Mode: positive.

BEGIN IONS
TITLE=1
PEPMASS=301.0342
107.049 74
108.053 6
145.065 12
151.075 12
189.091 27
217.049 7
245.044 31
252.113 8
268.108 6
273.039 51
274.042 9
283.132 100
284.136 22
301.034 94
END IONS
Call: C15H9O7+; most likely C15H8O7 as [M+H]+. No structure assigned. Retention time: 1446 s.

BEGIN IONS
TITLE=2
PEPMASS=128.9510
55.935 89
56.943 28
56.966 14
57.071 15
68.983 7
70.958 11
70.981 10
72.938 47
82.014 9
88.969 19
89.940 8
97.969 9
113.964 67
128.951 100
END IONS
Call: Likely inorganic or metal-containing ion. Retention time: 1438 s.

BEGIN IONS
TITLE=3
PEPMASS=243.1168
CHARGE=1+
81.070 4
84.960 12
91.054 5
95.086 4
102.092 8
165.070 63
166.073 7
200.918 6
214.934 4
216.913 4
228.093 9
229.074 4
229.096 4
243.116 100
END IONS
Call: Tentatively Triphenylmethanol, OC(c1ccccc1)(c1ccccc1)c1ccccc1 (C19H16O, [M+H-H2O]+). Retention time: 1449 s.
Fragment ions: 243.116: C19H15+ (precursor); 228.093: C18H12+•; 165.070: C13H9+ (loss of C6H6); 91.054: C7H7+ (loss of C12H8)
Ranked candidates: 55% Triphenylmethanol, OC(c1ccccc1)(c1ccccc1)c1ccccc1 as [M+H-H2O]+; 3% 9-phenyl-9H-fluorene, c1ccc(C2c3ccccc3-c3ccccc32)cc1 as [M+H]+; 42% not listed

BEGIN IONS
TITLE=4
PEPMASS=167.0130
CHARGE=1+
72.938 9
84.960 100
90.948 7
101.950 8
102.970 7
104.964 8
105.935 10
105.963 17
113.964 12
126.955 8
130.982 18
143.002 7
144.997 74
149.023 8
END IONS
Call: Likely inorganic or metal-containing ion. Retention time: 1452 s.

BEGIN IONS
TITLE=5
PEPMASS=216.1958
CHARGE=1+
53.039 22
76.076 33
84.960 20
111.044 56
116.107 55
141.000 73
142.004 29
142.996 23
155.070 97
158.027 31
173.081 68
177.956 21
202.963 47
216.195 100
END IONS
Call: Tentative composition C12H26NO2+. Much of the strong signal is not assigned to this ion. Retention time: 1447 s.

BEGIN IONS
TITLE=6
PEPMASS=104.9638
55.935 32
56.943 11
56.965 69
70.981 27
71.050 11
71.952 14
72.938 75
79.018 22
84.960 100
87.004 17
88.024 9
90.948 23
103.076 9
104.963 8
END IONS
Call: Likely inorganic or metal-containing ion. Retention time: 1440 s.

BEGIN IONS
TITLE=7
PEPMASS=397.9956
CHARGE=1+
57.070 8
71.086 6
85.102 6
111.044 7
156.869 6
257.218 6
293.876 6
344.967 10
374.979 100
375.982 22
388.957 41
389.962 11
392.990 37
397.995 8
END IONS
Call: Likely inorganic or metal-containing ion. Retention time: 1440 s.

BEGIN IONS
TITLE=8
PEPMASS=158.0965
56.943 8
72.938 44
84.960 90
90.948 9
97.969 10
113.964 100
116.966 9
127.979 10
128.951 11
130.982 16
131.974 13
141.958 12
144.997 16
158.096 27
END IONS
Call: Likely inorganic or metal-containing ion. Retention time: 1444 s.

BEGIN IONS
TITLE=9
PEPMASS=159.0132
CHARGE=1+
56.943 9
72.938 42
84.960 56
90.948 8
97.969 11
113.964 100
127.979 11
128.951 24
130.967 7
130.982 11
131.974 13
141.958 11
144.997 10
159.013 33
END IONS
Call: Likely inorganic or metal-containing ion. Retention time: 1440 s.

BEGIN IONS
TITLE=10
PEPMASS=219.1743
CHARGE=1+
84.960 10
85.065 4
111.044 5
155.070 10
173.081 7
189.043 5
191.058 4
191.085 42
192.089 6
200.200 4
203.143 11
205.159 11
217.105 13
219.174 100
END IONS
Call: Tentative composition C15H23O+. Retention time: 1451 s.

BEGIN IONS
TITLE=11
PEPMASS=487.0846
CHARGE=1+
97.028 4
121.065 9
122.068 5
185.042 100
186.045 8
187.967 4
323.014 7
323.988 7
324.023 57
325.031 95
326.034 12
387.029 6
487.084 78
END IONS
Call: [M+Na]+ of C21H20O12: Hyperoside, O=c1c(OC2OC(CO)C(O)C(O)C2O)c(-c2ccc(O)c(O)c2)oc2cc(O)cc(O)c12, or an isomer much like it. Retention time: 1445 s.

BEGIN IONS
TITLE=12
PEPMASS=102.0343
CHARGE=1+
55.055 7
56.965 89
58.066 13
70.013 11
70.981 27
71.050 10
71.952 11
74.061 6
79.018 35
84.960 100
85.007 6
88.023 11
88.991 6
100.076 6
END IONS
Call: Formula: undetermined. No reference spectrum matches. Retention time: 1449 s.

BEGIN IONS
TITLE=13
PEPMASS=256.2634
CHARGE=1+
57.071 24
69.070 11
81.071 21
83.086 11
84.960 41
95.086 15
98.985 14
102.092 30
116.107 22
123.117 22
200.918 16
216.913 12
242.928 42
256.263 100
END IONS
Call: Tentative composition C16H34NO+. Retention time: 1442 s.
Fragment ions: 256.263: C16H34NO+ (precursor); 123.117: C9H15+ (loss of C7H19NO); 116.107: C6H14NO+ (loss of C10H20); 102.092: C5H12NO+ (loss of C11H22); 95.086: C7H11+ (loss of C9H23NO); 83.086: C6H11+ (loss of C10H23NO); 81.071: C6H9+ (loss of C10H25NO); 69.070: C5H9+ (loss of C11H25NO); 57.071: C4H9+ (loss of C12H25NO)

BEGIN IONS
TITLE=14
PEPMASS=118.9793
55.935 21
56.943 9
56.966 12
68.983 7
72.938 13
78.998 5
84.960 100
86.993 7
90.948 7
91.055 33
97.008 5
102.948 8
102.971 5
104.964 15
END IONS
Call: Likely inorganic or metal-containing ion. Retention time: 1438 s.

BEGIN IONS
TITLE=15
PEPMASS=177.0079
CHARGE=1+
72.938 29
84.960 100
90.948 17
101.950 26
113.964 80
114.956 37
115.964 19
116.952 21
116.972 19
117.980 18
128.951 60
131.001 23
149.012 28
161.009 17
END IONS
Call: Likely inorganic or metal-containing ion. Retention time: 1441 s.

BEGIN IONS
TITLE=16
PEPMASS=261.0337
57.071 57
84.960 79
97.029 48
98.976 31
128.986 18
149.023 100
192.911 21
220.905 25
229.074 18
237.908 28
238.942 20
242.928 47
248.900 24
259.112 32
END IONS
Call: Low-mass fragments fit 149.023 C8H5O3+. Often a marker: 149.023 (phthalate); isomers are possible. Formula: undetermined. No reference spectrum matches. Retention time: 1448 s.

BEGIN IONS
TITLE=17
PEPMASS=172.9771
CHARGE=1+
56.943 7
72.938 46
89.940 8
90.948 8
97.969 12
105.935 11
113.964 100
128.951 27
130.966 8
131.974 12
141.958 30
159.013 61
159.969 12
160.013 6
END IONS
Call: Likely inorganic or metal-containing ion. Retention time: 1452 s.

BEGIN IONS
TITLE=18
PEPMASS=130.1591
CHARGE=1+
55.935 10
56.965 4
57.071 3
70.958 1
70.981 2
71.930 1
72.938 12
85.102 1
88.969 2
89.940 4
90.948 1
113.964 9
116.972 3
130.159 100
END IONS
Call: Tentative composition C8H20N+. Retention time: 1443 s.

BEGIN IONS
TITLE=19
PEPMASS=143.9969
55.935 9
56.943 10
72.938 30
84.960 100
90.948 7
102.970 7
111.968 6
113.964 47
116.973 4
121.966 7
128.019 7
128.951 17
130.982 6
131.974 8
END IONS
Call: Likely inorganic or metal-containing ion. Retention time: 1440 s.

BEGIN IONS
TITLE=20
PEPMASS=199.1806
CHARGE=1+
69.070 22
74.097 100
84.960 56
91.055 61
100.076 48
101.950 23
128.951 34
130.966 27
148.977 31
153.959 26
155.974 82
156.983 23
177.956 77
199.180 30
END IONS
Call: C11H23N2O+; most likely C11H22N2O as [M+H]+. No structure assigned. Much of the strong signal is not assigned to this ion. Retention time: 1452 s.

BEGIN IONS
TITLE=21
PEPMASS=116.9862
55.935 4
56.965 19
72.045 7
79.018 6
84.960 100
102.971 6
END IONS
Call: Likely inorganic or metal-containing ion. Retention time: 1449 s.

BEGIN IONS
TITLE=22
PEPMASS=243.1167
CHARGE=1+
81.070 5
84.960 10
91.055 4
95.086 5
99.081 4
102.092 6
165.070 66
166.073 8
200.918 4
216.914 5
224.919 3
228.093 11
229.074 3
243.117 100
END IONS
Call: Tentatively Triphenylmethanol, OC(c1ccccc1)(c1ccccc1)c1ccccc1 (C19H16O, [M+H-H2O]+). Retention time: 1438 s.
Fragment ions: 243.117: C19H15+ (precursor); 228.093: C18H12+•; 165.070: C13H9+ (loss of C6H6); 91.055: C7H7+ (loss of C12H8)
Ranked candidates: 55% Triphenylmethanol, OC(c1ccccc1)(c1ccccc1)c1ccccc1 as [M+H-H2O]+; 3% 9-phenyl-9H-fluorene, c1ccc(C2c3ccccc3-c3ccccc32)cc1 as [M+H]+; 42% not listed

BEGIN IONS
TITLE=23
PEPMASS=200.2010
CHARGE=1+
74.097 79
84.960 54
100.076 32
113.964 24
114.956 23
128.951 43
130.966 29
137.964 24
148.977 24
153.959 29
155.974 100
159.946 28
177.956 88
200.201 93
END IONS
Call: C12H26NO+; most likely C12H25NO as [M+H]+. No structure assigned. Much of the strong signal is not assigned to this ion. Retention time: 1448 s.

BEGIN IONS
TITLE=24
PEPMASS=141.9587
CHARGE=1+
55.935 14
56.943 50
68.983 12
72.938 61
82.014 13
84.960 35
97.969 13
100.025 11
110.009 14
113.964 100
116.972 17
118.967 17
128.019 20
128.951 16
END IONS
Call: Likely inorganic or metal-containing ion. Retention time: 1448 s.

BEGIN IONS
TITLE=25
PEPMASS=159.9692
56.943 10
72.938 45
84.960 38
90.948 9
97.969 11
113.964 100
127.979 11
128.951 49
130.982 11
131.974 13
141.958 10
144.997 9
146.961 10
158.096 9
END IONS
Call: Likely inorganic or metal-containing ion. Retention time: 1439 s.

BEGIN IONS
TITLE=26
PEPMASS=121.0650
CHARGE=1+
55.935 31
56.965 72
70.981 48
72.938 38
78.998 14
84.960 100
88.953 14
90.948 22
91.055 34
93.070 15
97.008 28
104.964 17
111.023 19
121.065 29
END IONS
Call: Tentative composition C8H9O+. The call may need more than this one scan. Much of the strong signal is not assigned to this ion. Retention time: 1442 s.

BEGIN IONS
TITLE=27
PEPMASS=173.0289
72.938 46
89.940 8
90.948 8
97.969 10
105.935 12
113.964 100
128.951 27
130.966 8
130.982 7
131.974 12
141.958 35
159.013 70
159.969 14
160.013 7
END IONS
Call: Likely inorganic or metal-containing ion. Retention time: 1447 s.

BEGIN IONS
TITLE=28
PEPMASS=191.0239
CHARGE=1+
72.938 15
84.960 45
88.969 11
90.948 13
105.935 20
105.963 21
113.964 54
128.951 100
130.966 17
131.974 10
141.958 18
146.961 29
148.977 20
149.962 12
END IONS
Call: Likely inorganic or metal-containing ion. Retention time: 1446 s.

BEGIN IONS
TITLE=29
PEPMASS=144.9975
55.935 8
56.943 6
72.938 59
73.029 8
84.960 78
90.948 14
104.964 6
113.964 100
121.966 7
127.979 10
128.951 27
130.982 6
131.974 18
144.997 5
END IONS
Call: Likely inorganic or metal-containing ion. Retention time: 1446 s.

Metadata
Sample origin: Nelumbo nucifera
Instrument: Q Exactive
Study design: Lotus leaf (Nelumbinis Folium) was analysed by LC-MS/MS for a GNPS molecular networking workshop.
Material: leaf
Method: Q Exactive
Data set: Workshop molecular network
Repository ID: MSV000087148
